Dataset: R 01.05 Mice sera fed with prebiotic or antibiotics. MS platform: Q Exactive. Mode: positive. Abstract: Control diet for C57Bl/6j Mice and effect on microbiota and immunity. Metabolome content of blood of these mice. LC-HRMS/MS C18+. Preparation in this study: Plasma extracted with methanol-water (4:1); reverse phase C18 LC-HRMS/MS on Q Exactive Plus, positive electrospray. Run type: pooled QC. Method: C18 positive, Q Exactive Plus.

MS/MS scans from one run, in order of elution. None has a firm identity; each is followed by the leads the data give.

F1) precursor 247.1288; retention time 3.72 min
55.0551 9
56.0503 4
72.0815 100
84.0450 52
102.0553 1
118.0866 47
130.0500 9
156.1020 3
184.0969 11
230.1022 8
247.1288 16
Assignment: Likely gamma-glutamylvaline, CC(C)C(NC(=O)CCC(N)C(=O)O)C(=O)O (C10H18N2O5, [M+H]+). Class: Carboxylic acids and derivatives. (p = 0.71).
Peak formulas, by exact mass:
55.0551: C4H7+ (C6H12N2O5 lost)
72.0815: C4H10N+ valine immonium
84.0450: C4H6NO+ (C6H13NO4 lost)
118.0866: C5H12NO2+ from *NC(C(=O)O)C(C)C
130.0500: C5H8NO3+ from *C(=O)CCC(N)C(=O)O
184.0969: C9H14NO3+ (CH5NO2 lost)
230.1022: C10H16NO5+ (NH3 lost)
247.1288: C10H19N2O5+ precursor
Structure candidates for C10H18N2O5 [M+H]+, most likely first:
gamma-glutamylvaline, CC(C)C(NC(=O)CCC(N)C(=O)O)C(=O)O 0.71
2-amino-5-[[(1S)-1-carboxybutyl]amino]-5-oxopentanoic acid, CCCC(NC(=O)CCC(N)C(=O)O)C(=O)O 0.04
not listed 0.25

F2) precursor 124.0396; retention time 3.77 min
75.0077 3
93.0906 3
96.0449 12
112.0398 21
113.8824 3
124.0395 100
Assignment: Likely formula C6H5NO2 ([M+H]+, ion C6H6NO2+). A better scan would help confirm this. (p = 0.72).
Peak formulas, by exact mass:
96.0449: C5H6NO+ (CO lost)
124.0395: C6H6NO2+ precursor

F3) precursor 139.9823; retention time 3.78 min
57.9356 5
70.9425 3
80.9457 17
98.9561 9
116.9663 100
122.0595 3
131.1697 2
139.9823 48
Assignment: Likely inorganic or metal-containing ion. (p = 0.80)

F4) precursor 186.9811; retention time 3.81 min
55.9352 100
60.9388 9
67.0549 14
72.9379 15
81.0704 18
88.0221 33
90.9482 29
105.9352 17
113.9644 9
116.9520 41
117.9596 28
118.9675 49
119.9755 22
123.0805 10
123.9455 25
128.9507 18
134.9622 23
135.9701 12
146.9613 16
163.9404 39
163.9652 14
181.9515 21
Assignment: Likely inorganic or metal-containing ion. (p = 0.80)

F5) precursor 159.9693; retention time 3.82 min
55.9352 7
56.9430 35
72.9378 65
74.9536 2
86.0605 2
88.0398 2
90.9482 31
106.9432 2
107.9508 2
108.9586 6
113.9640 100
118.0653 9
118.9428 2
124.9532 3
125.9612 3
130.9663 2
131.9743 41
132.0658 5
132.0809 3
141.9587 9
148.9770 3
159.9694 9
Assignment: Likely inorganic or metal-containing ion. (p = 0.80)

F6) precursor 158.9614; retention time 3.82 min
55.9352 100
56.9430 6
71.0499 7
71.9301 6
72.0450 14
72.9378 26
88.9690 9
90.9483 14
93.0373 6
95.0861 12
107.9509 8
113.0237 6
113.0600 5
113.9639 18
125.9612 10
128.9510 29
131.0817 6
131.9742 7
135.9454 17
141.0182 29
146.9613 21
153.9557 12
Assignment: Likely iron adduct ion: FeC3H5NO3+. (p = 0.97)

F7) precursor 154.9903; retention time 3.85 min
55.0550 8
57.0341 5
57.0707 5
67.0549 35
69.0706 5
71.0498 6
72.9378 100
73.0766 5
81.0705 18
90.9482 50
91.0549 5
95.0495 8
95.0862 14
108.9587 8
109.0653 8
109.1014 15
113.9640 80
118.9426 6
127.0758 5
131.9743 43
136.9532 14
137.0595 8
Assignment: Likely iron adduct ion: FeC4H7N2O+. (p = 0.95)

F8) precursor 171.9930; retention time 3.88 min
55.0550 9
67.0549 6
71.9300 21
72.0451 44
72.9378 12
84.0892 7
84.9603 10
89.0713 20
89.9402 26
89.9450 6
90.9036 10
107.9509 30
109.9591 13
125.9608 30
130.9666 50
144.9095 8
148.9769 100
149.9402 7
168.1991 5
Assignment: Likely iron adduct ion: FeC4H8N2O2+. (p = 0.90)

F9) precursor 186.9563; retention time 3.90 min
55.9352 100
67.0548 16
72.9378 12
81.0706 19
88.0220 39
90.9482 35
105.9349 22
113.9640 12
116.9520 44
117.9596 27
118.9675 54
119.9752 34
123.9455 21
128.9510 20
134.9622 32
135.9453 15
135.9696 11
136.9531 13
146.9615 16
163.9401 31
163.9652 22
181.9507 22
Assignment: Likely inorganic or metal-containing ion. (p = 0.80)

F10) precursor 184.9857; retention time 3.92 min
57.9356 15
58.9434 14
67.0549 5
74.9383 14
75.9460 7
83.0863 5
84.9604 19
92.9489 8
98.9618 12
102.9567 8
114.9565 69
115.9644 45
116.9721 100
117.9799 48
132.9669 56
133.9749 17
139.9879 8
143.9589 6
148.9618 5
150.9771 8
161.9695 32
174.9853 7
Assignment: Likely inorganic or metal-containing ion. (p = 0.80)

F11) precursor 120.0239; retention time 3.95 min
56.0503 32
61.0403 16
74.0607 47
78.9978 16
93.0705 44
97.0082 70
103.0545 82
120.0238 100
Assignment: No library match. Formula: undetermined.

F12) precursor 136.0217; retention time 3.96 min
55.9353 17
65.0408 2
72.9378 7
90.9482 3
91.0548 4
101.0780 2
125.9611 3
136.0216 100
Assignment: Likely inorganic or metal-containing ion. (p = 0.80)

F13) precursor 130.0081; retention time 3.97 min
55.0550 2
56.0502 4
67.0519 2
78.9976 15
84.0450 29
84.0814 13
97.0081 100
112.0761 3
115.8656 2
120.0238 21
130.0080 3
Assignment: Likely aluminium adduct ion: AlC3H5NO3+. (p = 0.52)

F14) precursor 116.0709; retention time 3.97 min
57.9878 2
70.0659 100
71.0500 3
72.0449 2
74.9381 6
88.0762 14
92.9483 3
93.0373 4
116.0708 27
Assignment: [M+H]+ of C5H9NO2; best candidate, uncertain: Proline, O=C(O)C1CCCN1. (p = 0.64).
Peak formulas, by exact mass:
70.0659: C4H8N+ (CH2O2 lost)
88.0762: C4H10NO+ (CO lost)
116.0708: C5H10NO2+ precursor
Structure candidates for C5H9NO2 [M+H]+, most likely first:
Proline, O=C(O)C1CCCN1 0.64
not listed 0.36

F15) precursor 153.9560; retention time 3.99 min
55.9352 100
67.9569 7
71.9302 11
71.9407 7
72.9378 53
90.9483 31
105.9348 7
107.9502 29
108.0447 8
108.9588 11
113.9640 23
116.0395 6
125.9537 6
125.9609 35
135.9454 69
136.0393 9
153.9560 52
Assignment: Likely inorganic or metal-containing ion. (p = 0.80)
